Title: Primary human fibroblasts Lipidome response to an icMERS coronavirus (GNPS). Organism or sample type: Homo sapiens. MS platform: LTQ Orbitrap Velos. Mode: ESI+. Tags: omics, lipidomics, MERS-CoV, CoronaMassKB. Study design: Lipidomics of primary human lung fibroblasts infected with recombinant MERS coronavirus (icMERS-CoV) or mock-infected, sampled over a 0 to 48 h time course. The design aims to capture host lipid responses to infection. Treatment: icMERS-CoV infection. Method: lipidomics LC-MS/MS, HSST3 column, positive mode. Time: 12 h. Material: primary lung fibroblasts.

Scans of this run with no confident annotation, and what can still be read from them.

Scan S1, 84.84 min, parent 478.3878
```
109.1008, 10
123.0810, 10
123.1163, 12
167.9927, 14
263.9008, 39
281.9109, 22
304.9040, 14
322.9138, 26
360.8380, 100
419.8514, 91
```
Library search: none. Formula: undetermined. By mass alone: 123.1163 C9H15+, 123.0810 C8H11O+, 109.1008 C8H13+.

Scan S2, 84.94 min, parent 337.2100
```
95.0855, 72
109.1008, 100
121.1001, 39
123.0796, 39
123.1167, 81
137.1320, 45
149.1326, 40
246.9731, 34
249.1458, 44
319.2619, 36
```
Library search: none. Formula: undetermined. By mass alone: 149.1326 C11H17+, 137.1320 C10H17+, 123.1167 C9H15+, 109.1008 C8H13+, 95.0855 C7H11+.

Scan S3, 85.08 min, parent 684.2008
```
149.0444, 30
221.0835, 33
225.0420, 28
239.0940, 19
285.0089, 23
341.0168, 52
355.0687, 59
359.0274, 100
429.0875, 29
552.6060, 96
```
Likely siloxane background ion. Confidence 0.95.

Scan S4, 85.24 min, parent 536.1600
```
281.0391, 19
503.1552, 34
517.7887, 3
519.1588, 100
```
Likely siloxane background ion. A better scan would help confirm this. Confidence 0.93.

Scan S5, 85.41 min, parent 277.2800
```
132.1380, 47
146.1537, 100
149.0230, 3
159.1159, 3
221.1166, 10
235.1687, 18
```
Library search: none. Formula: undetermined.

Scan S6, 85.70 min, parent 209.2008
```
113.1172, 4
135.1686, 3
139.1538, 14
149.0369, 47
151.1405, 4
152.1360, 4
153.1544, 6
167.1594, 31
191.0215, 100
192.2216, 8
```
Ion formula C13H25N2+; adduct and structure open. A better scan would help confirm this. Much of the strong signal is not assigned to this ion.

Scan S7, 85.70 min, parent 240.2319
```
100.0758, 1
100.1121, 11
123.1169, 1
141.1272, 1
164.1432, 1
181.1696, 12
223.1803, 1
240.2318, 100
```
Ion formula probably C15H30NO+.

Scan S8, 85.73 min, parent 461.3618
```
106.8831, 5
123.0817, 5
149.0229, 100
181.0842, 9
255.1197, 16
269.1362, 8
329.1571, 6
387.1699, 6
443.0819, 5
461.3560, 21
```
C29H49O4+; most likely C29H48O4 as [M+H]+. No structure assigned. A better scan would help confirm this. Confidence 0.84.
Ranked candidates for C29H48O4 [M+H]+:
  13% 1-O-decyl 2-O-undecyl benzene-1,2-dicarboxylate, CCCCCCCCCCCOC(=O)c1ccccc1C(=O)OCCCCCCCCCC
  8% 2-henicosoxycarbonylbenzoic acid, CCCCCCCCCCCCCCCCCCCCCOC(=O)c1ccccc1C(=O)O
  79% none of these

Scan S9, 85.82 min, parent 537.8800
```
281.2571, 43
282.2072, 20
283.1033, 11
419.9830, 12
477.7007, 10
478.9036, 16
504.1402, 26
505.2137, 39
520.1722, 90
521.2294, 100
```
Likely inorganic or metal-containing ion. A better scan would help confirm this. Confidence 0.78.

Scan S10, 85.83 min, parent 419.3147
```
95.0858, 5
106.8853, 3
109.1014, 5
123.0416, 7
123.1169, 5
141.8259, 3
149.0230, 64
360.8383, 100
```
Fragments: 149.0230 C8H5O3+, 109.1014 C8H13+, 95.0858 C7H11+. C26H43O4+; most likely C26H42O4 as [M+H]+. No structure assigned. Much of the strong signal is not assigned to this ion.

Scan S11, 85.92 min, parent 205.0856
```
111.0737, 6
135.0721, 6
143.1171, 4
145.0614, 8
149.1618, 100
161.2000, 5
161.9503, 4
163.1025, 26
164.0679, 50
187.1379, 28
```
Ion formula C12H13O3+; adduct and structure open. A better scan would help confirm this. Much of the strong signal is not assigned to this ion.

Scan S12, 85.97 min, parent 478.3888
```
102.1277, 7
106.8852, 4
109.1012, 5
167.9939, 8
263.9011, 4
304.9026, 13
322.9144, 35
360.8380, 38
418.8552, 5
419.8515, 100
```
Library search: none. Formula: undetermined. By mass alone: 109.1012 C8H13+, 102.1277 C6H16N+.

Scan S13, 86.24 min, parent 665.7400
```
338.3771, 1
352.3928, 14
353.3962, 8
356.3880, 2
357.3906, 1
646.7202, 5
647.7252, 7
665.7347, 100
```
Likely inorganic or metal-containing ion. A better scan would help confirm this. Confidence 0.78.

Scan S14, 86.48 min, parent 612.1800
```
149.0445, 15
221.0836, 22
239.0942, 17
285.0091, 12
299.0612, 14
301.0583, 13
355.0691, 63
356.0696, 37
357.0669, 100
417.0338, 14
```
Likely siloxane background ion. A better scan would help confirm this. Confidence 0.93.

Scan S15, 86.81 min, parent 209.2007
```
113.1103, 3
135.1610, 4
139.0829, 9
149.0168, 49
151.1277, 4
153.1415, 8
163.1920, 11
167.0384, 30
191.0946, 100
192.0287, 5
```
Ion formula C13H25N2+; adduct and structure open. A better scan would help confirm this. Much of the strong signal is not assigned to this ion.
